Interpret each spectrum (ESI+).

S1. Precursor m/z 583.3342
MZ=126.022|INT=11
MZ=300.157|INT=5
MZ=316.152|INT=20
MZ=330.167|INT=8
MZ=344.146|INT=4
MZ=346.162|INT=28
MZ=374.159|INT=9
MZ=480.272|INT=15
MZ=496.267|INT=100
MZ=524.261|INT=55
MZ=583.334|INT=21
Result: Tentative composition C31H48N2NaO7+. Another ion of the same compound would help confirm this. Retention 282 s.
Fragment ions: m/z 300.157 C16H23NNaO3+; m/z 316.152 C16H23NNaO4+; m/z 330.167 C17H25NNaO4+; m/z 344.146 C17H23NNaO5+; m/z 346.162 C17H25NNaO5+; m/z 480.272 C27H39NNaO5+ loss of C4H9NO2; m/z 496.267 C27H39NNaO6+ loss of C4H9NO; m/z 524.261 C28H39NNaO7+ loss of C3H9N; m/z 583.334 precursor

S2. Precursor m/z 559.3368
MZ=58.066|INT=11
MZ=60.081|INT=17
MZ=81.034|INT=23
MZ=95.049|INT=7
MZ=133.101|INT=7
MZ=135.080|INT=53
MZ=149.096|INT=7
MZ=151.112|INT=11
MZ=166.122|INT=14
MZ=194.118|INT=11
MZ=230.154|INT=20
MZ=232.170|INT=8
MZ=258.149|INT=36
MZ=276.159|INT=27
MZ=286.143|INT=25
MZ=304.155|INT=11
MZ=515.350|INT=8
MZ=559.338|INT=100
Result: Tentative composition C31H47N2O7+. Retention 285 s.
Fragment ions: m/z 58.066 C3H8N+; m/z 60.081 C3H10N+; m/z 81.034 C5H5O+; m/z 95.049 C6H7O+; m/z 135.080 C9H11O+; m/z 149.096 C10H13O+; m/z 151.112 C10H15O+; m/z 166.122 C10H16NO+; m/z 194.118 C11H16NO2+; m/z 230.154 C15H20NO+; m/z 232.170 C15H22NO+; m/z 258.149 C16H20NO2+; m/z 276.159 C16H22NO3+; m/z 286.143 C17H20NO3+; m/z 304.155 C17H22NO4+; m/z 559.338 precursor

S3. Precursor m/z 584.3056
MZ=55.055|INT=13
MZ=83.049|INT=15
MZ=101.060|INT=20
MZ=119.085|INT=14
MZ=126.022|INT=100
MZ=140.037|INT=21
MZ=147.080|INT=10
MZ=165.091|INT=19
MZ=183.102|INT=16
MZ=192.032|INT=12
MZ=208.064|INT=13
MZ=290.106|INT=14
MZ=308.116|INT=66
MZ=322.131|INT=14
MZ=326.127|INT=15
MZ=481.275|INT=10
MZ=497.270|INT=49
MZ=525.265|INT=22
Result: By mass alone: 119.085 C9H11+, 101.060 C5H9O2+, 83.049 C5H7O+, 55.055 C4H7+. Retention 280 s.

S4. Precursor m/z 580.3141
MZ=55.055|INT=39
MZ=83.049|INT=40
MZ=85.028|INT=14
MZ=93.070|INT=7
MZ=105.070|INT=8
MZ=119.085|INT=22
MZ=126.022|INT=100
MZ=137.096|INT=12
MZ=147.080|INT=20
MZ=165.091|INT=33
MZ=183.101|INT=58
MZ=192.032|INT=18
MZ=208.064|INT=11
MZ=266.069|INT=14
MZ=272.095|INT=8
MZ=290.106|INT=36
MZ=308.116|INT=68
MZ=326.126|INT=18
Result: Formula candidates: C27H50NO10S+ 0.71. Under C27H50NO10S+: fragment formulas: 326.126 C12H24NO7S+, 308.116 C12H22NO6S+, 290.106 C12H20NO5S+, 272.095 C12H18NO4S+, 266.069 C9H16NO6S+, 208.064 C7H14NO4S+, 192.032 C6H10NO4S+, 183.101 C10H15O3+, 165.091 C10H13O2+, 147.080 C10H11O+, 137.096 C9H13O+, 119.085 C9H11+, 105.070 C8H9+, 93.070 C7H9+, 85.028 C4H5O2+, 83.049 C5H7O+, 55.055 C4H7+. Retention 286 s.

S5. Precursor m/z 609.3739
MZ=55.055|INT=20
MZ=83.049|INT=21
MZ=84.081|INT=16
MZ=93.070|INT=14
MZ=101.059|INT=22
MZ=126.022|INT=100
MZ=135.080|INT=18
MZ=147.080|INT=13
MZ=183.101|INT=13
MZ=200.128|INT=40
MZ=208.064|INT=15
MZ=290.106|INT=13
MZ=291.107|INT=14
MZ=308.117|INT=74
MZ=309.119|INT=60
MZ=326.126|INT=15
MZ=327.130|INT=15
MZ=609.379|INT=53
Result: Formula candidates: C32H53N2O9+ 0.61. The first would be C32H52N2O9 as [M+H]+. Under C32H53N2O9+: main product ions: 309.119 C12H21O9+, 291.107 C12H19O8+, 200.128 C10H18NO3+, 183.101 C10H15O3+, 147.080 C10H11O+, 135.080 C9H11O+, 101.059 C5H9O2+, 93.070 C7H9+, 84.081 C5H10N+, 83.049 C5H7O+, 55.055 C4H7+. Retention 280 s.

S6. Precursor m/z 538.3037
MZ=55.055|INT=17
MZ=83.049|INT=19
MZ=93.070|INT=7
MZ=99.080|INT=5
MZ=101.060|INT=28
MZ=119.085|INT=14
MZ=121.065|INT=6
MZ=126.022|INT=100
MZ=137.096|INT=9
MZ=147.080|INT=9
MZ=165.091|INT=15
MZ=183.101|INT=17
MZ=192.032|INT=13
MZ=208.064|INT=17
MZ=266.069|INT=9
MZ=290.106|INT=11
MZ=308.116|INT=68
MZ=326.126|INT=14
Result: Formula candidates: C25H48NO9S+ 0.81. Under C25H48NO9S+: assigned ions: 326.126 C12H24NO7S+, 308.116 C12H22NO6S+, 290.106 C12H20NO5S+, 266.069 C9H16NO6S+, 208.064 C7H14NO4S+, 192.032 C6H10NO4S+, 183.101 C10H15O3+, 165.091 C10H13O2+, 147.080 C10H11O+, 137.096 C9H13O+, 121.065 C8H9O+, 119.085 C9H11+, 101.060 C5H9O2+, 99.080 C6H11O+, 93.070 C7H9+, 83.049 C5H7O+, 55.055 C4H7+. Retention 318 s.

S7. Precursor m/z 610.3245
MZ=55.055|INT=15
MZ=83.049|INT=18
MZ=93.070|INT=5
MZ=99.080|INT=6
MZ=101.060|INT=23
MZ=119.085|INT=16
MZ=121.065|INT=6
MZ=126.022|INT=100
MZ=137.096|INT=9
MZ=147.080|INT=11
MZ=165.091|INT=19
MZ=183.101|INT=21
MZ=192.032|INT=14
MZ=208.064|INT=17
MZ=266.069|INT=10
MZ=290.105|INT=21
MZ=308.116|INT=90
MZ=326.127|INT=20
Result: Formula candidates: C28H52NO11S+ 0.63. Under C28H52NO11S+: fragments: 326.127 C12H24NO7S+, 308.116 C12H22NO6S+, 290.105 C12H20NO5S+, 266.069 C9H16NO6S+, 208.064 C7H14NO4S+, 192.032 C6H10NO4S+, 183.101 C10H15O3+, 165.091 C10H13O2+, 147.080 C10H11O+, 137.096 C9H13O+, 126.022 C2H8NO3S+, 121.065 C8H9O+, 119.085 C9H11+, 101.060 C5H9O2+, 99.080 C6H11O+, 93.070 C7H9+, 83.049 C5H7O+, 55.055 C4H7+. Retention 295 s.

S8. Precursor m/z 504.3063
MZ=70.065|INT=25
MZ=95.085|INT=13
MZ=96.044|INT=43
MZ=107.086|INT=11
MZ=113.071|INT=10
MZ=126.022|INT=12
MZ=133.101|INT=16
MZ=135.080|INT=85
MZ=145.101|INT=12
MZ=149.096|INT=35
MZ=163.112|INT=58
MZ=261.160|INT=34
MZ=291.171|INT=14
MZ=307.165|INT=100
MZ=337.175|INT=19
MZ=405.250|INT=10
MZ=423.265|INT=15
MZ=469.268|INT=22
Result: Tentative composition C27H42N3O6+. Retention 305 s.
Fragment ions: m/z 70.065 C4H8N+; m/z 95.085 C7H11+; m/z 96.044 C5H6NO+; m/z 107.086 C8H11+; m/z 113.071 C5H9N2O+; m/z 135.080 C9H11O+; m/z 145.101 C11H13+; m/z 149.096 C10H13O+; m/z 163.112 C11H15O+; m/z 261.160 C15H21N2O2+; m/z 291.171 C16H23N2O3+; m/z 307.165 C16H23N2O4+ loss of C11H19NO2; m/z 337.175 C17H25N2O5+ loss of C10H17NO; m/z 405.250 C23H35NO5+•; m/z 423.265 C26H35N2O3+ loss of CH7NO3; m/z 469.268 C27H37N2O5+ loss of H2O + NH3

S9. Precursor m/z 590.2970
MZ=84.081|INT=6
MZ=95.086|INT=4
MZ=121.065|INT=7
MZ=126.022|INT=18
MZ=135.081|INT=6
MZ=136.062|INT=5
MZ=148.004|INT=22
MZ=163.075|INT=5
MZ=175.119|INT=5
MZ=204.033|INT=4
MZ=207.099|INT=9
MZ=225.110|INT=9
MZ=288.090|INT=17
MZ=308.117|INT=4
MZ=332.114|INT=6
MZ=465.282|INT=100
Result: By mass alone: 135.081 C9H11O+, 121.065 C8H9O+, 84.081 C5H10N+. Retention 283 s.

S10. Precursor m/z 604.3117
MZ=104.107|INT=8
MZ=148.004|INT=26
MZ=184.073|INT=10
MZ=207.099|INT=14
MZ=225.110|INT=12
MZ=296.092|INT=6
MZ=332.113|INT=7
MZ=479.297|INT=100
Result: Formula candidates: C27H51NNaO10S+ 0.44. By mass alone: 104.107 C5H14NO+. Retention 298 s.

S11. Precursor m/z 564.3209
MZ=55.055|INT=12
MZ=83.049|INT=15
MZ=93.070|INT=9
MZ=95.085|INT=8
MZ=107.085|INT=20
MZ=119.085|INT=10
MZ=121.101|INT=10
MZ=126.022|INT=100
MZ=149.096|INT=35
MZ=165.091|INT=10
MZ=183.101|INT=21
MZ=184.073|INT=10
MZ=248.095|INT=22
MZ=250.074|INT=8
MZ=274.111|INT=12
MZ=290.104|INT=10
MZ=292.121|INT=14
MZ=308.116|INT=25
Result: Tentative composition C27H50NO9S+. Retention 292 s.
Fragment ions: m/z 55.055 C4H7+; m/z 83.049 C5H7O+; m/z 93.070 C7H9+; m/z 95.085 C7H11+; m/z 107.085 C8H11+; m/z 119.085 C9H11+; m/z 126.022 C2H8NO3S+; m/z 149.096 C10H13O+; m/z 165.091 C10H13O2+; m/z 183.101 C10H15O3+; m/z 248.095 C10H18NO4S+; m/z 250.074 C9H16NO5S+; m/z 274.111 C12H20NO4S+; m/z 290.104 C12H20NO5S+; m/z 292.121 C12H22NO5S+; m/z 308.116 C12H22NO6S+

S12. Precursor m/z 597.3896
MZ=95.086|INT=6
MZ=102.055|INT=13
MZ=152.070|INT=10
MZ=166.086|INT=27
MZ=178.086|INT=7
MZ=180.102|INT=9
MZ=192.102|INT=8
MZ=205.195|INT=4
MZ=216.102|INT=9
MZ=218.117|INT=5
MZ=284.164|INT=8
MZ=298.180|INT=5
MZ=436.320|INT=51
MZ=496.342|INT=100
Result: C35H53N2O6+; most likely C35H52N2O6 as [M+H]+. No structure assigned. Retention 321 s.
Fragment ions: m/z 95.086 C7H11+; m/z 102.055 C4H8NO2+; m/z 152.070 C8H10NO2+; m/z 166.086 C9H12NO2+; m/z 178.086 C10H12NO2+; m/z 180.102 C10H14NO2+; m/z 192.102 C11H14NO2+; m/z 205.195 C15H25+; m/z 216.102 C13H14NO2+; m/z 218.117 C13H16NO2+; m/z 284.164 C18H22NO2+; m/z 298.180 C19H24NO2+; m/z 436.320 C29H42NO2+ loss of C6H11NO4; m/z 496.342 C31H46NO4+ loss of C4H7NO2

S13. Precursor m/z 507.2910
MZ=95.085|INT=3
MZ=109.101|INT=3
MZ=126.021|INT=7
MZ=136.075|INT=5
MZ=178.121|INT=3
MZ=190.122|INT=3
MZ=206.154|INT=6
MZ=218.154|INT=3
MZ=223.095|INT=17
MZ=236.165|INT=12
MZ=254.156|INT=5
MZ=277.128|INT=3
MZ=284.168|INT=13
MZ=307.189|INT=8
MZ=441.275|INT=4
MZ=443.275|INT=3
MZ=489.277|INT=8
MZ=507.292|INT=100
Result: Losses from the precursor: CH2O2 + H2O to 443.275. By mass alone: 109.101 C8H13+, 95.085 C7H11+. Retention 297 s.

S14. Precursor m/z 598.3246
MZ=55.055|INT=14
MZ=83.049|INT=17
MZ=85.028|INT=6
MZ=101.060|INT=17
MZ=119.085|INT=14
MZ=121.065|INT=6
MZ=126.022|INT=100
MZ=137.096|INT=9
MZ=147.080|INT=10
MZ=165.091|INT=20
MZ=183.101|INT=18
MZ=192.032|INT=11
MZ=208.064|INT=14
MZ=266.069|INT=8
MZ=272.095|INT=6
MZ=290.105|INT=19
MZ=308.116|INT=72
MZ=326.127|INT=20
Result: Formula candidates: C27H52NO11S+ 0.69. Under C27H52NO11S+: fragment formulas: 326.127 C12H24NO7S+, 308.116 C12H22NO6S+, 290.105 C12H20NO5S+, 272.095 C12H18NO4S+, 266.069 C9H16NO6S+, 208.064 C7H14NO4S+, 192.032 C6H10NO4S+, 183.101 C10H15O3+, 165.091 C10H13O2+, 147.080 C10H11O+, 137.096 C9H13O+, 126.022 C2H8NO3S+, 121.065 C8H9O+, 119.085 C9H11+, 101.060 C5H9O2+, 85.028 C4H5O2+, 83.049 C5H7O+, 55.055 C4H7+. Retention 289 s.

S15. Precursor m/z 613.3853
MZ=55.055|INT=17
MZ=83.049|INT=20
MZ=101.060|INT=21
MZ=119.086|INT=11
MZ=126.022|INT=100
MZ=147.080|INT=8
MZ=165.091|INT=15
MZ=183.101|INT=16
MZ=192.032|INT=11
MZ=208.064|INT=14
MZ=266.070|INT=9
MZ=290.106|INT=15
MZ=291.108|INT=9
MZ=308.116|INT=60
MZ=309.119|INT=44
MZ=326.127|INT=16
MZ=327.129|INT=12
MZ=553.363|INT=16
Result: Losses from the precursor: C2H4O2 to 553.363. By mass alone: 119.086 C9H11+, 101.060 C5H9O2+, 83.049 C5H7O+, 55.055 C4H7+. Retention 301 s.

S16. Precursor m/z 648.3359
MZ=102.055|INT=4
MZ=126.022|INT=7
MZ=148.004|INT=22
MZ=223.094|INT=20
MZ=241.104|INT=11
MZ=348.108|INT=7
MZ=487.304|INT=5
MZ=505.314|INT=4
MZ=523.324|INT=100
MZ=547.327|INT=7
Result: Formula candidates: C29H55NNaO11S+ 0.11. Retention 313 s.

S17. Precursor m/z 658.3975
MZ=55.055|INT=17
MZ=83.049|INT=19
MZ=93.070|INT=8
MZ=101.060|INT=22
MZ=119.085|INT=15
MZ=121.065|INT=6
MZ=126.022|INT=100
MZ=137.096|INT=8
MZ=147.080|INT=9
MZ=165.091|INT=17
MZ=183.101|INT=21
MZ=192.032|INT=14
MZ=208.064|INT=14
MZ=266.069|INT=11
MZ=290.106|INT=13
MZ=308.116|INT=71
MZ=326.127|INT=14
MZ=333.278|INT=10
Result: By mass alone: 137.096 C9H13O+, 121.065 C8H9O+, 119.085 C9H11+, 101.060 C5H9O2+, 93.070 C7H9+, 83.049 C5H7O+, 55.055 C4H7+. Retention 311 s.

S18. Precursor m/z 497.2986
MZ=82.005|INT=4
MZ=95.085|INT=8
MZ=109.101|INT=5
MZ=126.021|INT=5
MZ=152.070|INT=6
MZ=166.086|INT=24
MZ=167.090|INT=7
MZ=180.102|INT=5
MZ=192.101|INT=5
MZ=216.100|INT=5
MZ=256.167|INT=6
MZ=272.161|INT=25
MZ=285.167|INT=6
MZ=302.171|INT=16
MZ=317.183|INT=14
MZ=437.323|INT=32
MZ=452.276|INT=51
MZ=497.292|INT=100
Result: Losses from the precursor: CH3NO to 452.276. By mass alone: 109.101 C8H13+, 95.085 C7H11+. Retention 294 s.

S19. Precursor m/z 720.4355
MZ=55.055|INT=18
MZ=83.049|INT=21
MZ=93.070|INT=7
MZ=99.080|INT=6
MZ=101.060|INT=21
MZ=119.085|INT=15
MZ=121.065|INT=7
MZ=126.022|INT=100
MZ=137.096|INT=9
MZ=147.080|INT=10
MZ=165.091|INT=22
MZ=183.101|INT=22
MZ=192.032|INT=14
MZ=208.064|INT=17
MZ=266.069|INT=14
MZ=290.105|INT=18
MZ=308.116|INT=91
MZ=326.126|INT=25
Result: Formula candidates: C36H66NO11S+ 0.13. By mass alone: 137.096 C9H13O+, 121.065 C8H9O+, 119.085 C9H11+, 101.060 C5H9O2+, 99.080 C6H11O+, 93.070 C7H9+, 83.049 C5H7O+, 55.055 C4H7+. Retention 305 s.

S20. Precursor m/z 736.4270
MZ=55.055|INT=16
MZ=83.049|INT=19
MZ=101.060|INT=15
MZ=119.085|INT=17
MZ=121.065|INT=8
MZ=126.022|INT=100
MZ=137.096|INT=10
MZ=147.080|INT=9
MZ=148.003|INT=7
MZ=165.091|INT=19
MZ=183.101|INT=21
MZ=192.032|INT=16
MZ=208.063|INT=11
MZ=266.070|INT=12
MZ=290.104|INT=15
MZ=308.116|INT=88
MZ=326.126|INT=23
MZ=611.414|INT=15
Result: By mass alone: 137.096 C9H13O+, 121.065 C8H9O+, 119.085 C9H11+, 101.060 C5H9O2+, 83.049 C5H7O+, 55.055 C4H7+. Retention 317 s.

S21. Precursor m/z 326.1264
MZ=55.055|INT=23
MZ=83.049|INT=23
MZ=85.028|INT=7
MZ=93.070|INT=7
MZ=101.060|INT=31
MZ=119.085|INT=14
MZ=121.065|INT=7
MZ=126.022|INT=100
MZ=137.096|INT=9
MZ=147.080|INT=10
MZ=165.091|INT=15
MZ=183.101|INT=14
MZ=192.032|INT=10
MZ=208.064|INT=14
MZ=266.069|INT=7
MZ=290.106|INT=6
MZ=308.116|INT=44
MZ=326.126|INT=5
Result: C12H24NO7S+; most likely C12H23NO7S as [M+H]+. No structure assigned. Likely class: Fatty Acyls. Retention 315 s.
Fragment ions: m/z 55.055 C4H7+; m/z 83.049 C5H7O+; m/z 85.028 C4H5O2+; m/z 93.070 C7H9+; m/z 101.060 C5H9O2+; m/z 119.085 C9H11+; m/z 121.065 C8H9O+; m/z 126.022 C2H8NO3S+; m/z 137.096 C9H13O+ loss of C3H11NO6S; m/z 147.080 C10H11O+ loss of C2H13NO6S; m/z 165.091 C10H13O2+ loss of C2H11NO5S; m/z 183.101 C10H15O3+ loss of C2H9NO4S; m/z 192.032 C6H10NO4S+ loss of C6H14O3; m/z 208.064 C7H14NO4S+ loss of C5H10O3; m/z 266.069 C9H16NO6S+ loss of C3H8O; m/z 290.106 C12H20NO5S+ loss of 2 H2O; m/z 308.116 C12H22NO6S+ loss of H2O; m/z 326.126 precursor

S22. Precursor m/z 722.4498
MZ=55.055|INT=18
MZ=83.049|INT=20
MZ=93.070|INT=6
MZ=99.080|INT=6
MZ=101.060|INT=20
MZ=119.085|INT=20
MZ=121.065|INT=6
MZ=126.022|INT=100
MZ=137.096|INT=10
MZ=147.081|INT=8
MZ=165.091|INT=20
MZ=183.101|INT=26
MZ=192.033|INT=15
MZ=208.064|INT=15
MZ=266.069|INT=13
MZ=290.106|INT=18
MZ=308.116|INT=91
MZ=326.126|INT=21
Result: Tentatively Carteriosulfonic acid A, CCCCCC=CC(O)CCCCCC=CC(O)CCCCCCCC(=O)OC(C)CC(O)C(O)CC(O)CCC(=O)NCCS(=O)(=O)O or a related isomer (C36H67NO11S, [M+H]+). Retention 303 s.
Structure candidates for C36H67NO11S [M+H]+, most likely first: Carteriosulfonic acid A, CCCCCC=CC(O)CCCCCC=CC(O)CCCCCCCC(=O)OC(C)CC(O)C(O)CC(O)CCC(=O)NCCS(=O)(=O)O (0.35); not listed (0.65)
Fragment ions: m/z 55.055 C4H7+; m/z 83.049 C5H7O+; m/z 93.070 C7H9+; m/z 99.080 C6H11O+; m/z 101.060 C5H9O2+; m/z 119.085 C9H11+; m/z 121.065 C8H9O+; m/z 126.022 C2H8NO3S+; m/z 137.096 C9H13O+; m/z 147.081 C10H11O+; m/z 165.091 C10H13O2+; m/z 183.101 C10H15O3+; m/z 192.033 C6H10NO4S+; m/z 208.064 C7H14NO4S+; m/z 266.069 C9H16NO6S+; m/z 290.106 C12H20NO5S+; m/z 308.116 C12H22NO6S+; m/z 326.126 C12H24NO7S+

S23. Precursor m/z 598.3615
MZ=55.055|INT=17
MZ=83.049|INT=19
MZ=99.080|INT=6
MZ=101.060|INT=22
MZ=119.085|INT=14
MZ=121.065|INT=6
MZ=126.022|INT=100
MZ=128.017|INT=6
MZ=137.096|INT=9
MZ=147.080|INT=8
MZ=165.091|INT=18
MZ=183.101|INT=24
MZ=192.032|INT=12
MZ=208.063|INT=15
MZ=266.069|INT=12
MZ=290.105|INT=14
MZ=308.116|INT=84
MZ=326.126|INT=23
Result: Formula candidates: C28H56NO10S+ 0.08. By mass alone: 137.096 C9H13O+, 121.065 C8H9O+, 119.085 C9H11+, 101.060 C5H9O2+, 99.080 C6H11O+, 83.049 C5H7O+, 55.055 C4H7+. Retention 308 s.

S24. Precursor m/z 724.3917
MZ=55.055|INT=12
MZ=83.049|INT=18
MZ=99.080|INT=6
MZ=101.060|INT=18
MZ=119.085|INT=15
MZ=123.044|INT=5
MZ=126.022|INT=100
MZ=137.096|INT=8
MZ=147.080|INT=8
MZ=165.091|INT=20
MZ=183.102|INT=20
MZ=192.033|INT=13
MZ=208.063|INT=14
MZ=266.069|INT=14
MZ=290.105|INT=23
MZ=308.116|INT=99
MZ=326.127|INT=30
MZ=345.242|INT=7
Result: Formula candidates: C34H62NO13S+ 0.21. By mass alone: 137.096 C9H13O+, 123.044 C7H7O2+, 119.085 C9H11+, 101.060 C5H9O2+, 99.080 C6H11O+, 83.049 C5H7O+, 55.055 C4H7+. Retention 304 s.

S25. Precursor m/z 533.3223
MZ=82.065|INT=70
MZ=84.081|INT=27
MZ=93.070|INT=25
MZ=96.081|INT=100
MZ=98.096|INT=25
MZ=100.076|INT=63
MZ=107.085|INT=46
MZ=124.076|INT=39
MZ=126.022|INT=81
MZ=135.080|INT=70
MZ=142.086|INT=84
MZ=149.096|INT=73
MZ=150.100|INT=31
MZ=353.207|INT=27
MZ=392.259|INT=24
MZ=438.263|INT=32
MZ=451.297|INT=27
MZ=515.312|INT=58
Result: Tentative composition C29H45N2O7+. Retention 282 s.
Structure candidates for C29H44N2O7 [M+H]+, most likely first: CC(=O)C1(O)CCC2C3CCC4=CC(=NOCC(=O)NCC(C)(C)C(O)C(=O)O)CCC4(C)C3CCC21C (0.31); not listed (0.69)
Fragment ions: m/z 82.065 C5H8N+; m/z 84.081 C5H10N+; m/z 93.070 C7H9+; m/z 96.081 C6H10N+; m/z 98.096 C6H12N+; m/z 100.076 C5H10NO+; m/z 107.085 C8H11+; m/z 124.076 C7H10NO+; m/z 135.080 C9H11O+; m/z 142.086 C7H12NO2+; m/z 149.096 C10H13O+; m/z 353.207 C18H29N2O5+ loss of C11H16O2; m/z 392.259 C26H34NO2+ loss of C3H11NO5; m/z 438.263 C27H36NO4+ loss of C2H9NO3; m/z 451.297 C28H39N2O3+ loss of CH6O4; m/z 515.312 C29H43N2O6+ loss of H2O

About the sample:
Source given for the study: environmental samples
Instrument: Q Exactive
Method: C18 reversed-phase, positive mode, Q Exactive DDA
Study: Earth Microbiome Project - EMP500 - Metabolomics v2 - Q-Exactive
